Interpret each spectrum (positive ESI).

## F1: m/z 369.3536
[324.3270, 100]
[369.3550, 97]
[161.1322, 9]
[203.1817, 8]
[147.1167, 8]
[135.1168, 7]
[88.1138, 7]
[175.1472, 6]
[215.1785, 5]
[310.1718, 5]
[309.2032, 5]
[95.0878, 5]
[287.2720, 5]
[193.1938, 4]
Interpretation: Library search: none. No confident formula. Small ions: 161.1322 C12H17+, 147.1167 C11H15+, 135.1168 C10H15+. tR 286 s.

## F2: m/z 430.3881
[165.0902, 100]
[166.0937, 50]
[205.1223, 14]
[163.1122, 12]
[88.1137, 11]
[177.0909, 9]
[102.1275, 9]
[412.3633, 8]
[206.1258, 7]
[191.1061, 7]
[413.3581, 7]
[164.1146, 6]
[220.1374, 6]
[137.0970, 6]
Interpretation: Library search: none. No confident formula. Small ions: 137.0970 C9H13O+, 102.1275 C6H16N+. tR 322 s.

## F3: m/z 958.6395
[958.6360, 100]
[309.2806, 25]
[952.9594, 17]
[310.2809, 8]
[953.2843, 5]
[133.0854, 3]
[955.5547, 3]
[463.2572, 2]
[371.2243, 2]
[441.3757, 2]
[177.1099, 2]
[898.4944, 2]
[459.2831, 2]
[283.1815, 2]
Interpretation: Assigned ions: 441.3757 C30H49O2+, 309.2806 C20H37O2+. Tentative composition C51H93NO13P+. tR 288 s.

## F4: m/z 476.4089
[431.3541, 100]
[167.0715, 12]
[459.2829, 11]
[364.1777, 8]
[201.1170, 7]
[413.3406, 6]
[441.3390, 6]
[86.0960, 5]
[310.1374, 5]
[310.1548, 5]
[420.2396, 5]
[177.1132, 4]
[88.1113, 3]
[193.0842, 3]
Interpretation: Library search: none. Formula candidates: C30H54NO3+, score 0.44. Small ions: 86.0960 C5H12N+. tR 325 s.

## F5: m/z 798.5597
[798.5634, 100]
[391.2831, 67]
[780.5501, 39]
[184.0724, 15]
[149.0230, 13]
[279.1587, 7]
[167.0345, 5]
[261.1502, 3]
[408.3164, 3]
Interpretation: Tentative composition C44H81NO9P+. A better scan would help confirm this. tR 285 s.

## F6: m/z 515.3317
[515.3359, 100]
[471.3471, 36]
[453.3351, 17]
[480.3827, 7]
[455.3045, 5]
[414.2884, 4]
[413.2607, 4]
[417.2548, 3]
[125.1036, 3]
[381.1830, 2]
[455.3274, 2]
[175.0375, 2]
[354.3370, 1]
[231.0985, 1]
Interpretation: Fragment formulas: 471.3471 C28H48NaO4+, 453.3351 C28H46NaO3+, 175.0375 C8H8NaO3+. Tentative composition C29H48NaO6+. tR 210 s.

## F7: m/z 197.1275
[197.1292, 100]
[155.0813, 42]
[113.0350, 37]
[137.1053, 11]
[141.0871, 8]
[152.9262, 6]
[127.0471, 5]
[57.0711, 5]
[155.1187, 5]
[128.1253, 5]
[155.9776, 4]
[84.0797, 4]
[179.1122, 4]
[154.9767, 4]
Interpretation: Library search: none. Formula candidates: C10H17N2O2+, score 0.44. Mass differences fit C3H6 to 155.0813, C2H4O2 to 137.1053. Small ions: 155.1187 C8H15N2O+, 84.0797 C5H10N+, 57.0711 C4H9+. tR 245 s.

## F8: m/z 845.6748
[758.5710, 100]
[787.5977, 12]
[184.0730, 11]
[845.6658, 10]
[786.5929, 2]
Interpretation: Tentative composition C47H94N2O8P+. tR 383 s.

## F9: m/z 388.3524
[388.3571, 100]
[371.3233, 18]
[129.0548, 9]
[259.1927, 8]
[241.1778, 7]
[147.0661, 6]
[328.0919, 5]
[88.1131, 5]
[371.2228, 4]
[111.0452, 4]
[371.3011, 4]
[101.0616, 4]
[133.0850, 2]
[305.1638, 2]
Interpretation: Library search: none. No confident formula. Mass differences fit NH3 to 371.3233. Small ions: 111.0452 C6H7O2+, 88.1131 C5H14N+. tR 325 s.

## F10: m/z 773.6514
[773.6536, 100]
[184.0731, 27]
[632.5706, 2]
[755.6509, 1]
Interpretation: Likely formula C44H89N2O6P ([M+H]+, ion C44H90N2O6P+). tR 450 s.

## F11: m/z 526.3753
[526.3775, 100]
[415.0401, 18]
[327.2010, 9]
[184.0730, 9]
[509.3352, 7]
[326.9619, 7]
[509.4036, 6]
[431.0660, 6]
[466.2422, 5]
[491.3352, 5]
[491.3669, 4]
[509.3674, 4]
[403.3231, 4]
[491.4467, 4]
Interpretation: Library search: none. No confident formula. Mass differences fit H2O + NH3 to 491.3352. tR 211 s.

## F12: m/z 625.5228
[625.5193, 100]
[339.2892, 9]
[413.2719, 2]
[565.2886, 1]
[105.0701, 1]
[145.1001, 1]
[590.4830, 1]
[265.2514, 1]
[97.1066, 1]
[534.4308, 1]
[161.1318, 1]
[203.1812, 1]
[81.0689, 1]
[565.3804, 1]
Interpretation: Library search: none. No confident formula. Mass differences fit H2O + NH3 to 590.4830. Small ions: 105.0701 C8H9+. tR 318 s.

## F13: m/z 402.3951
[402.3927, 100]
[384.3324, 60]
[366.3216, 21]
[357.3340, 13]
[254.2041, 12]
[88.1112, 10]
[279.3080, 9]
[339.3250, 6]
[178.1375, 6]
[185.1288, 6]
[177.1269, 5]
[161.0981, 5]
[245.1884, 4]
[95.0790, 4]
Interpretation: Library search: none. No confident formula. Small ions: 88.1112 C5H14N+. tR 219 s.

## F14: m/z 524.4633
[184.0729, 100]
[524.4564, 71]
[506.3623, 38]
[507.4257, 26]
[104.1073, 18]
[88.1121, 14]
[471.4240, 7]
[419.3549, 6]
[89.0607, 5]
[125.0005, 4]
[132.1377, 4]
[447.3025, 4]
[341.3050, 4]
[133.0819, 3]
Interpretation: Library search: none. No confident formula. Small ions: 104.1073 C5H14NO+, 89.0607 C4H9O2+, 88.1121 C5H14N+. Often a marker: 104.1073 (choline); isomers are possible. tR 207 s.

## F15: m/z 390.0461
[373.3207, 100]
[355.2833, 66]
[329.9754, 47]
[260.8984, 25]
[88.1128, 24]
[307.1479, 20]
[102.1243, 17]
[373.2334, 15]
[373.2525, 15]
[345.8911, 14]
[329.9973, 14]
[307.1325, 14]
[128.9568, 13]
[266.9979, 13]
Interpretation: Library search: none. No confident formula. Small ions: 88.1128 C5H14N+. tR 209 s.

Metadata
Organism or sample type: Rattus norvegicus
Method: RP LC-QTOF
Material: plasma
Title: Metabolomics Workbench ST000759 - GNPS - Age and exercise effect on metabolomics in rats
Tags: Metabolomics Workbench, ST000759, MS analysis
